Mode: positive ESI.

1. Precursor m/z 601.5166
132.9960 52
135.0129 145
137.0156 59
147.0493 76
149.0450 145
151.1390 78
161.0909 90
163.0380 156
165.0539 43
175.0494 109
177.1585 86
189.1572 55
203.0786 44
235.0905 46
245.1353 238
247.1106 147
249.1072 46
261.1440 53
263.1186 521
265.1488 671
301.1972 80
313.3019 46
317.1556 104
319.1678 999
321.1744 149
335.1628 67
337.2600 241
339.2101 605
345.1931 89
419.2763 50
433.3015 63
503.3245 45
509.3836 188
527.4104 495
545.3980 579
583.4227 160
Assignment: Tentative composition C39H69O4+. A better scan would help confirm this. Some main peaks are unassigned, so the spectrum may be mixed. tR 27.8 min.

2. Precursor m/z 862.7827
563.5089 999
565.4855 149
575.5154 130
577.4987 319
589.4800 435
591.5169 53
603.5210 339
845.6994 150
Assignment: Tentative composition C54H104NO6+. tR 27.8 min.

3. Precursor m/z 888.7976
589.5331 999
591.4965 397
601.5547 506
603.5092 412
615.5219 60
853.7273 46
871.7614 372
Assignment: Composition C56H106NO6+; not identified further. tR 27.8 min.

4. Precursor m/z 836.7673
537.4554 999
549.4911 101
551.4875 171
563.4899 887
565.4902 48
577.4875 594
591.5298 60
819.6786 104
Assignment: Tentative composition C52H102NO6+. A better scan would help confirm this. tR 27.8 min.

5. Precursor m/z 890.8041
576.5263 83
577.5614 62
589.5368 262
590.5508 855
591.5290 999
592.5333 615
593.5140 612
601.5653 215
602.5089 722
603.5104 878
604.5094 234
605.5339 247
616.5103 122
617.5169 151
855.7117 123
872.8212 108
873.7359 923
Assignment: Composition C56H106NO6+; not identified further. The selected precursor is its M+2 isotope peak. tR 27.9 min.

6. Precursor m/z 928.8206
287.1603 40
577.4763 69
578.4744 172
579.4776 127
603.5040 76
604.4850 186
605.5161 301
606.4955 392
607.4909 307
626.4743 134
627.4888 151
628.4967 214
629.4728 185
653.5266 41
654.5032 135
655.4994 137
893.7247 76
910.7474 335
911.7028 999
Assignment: Composition C59H108NO6+; not identified further. The selected precursor is its M+2 isotope peak. tR 27.9 min.

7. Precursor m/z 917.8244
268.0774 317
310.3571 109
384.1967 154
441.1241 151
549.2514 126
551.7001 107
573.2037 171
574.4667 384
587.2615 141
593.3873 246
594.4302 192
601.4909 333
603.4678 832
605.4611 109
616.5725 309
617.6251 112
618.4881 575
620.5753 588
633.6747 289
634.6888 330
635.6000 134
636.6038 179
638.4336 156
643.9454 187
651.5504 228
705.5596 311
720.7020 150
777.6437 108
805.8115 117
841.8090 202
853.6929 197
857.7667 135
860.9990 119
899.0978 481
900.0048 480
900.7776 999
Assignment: Tentative composition C57H109N2O6+. This ion alone may not settle the call. tR 28.1 min.

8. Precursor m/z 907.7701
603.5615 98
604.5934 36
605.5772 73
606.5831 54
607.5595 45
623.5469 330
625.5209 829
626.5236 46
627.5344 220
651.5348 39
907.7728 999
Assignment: Tentative composition C57H104NaO6+. tR 28.1 min.

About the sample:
Organism or sample type: Homo sapiens
Acquired on: LTQ Velos ETD
Study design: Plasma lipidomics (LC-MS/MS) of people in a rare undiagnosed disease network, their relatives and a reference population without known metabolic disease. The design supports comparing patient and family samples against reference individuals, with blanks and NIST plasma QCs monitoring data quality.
Run details: clinical group: undiagnosed disease network participant (proband or relative); method: LC-MS/MS lipidomics positive mode; material: blood plasma
Study: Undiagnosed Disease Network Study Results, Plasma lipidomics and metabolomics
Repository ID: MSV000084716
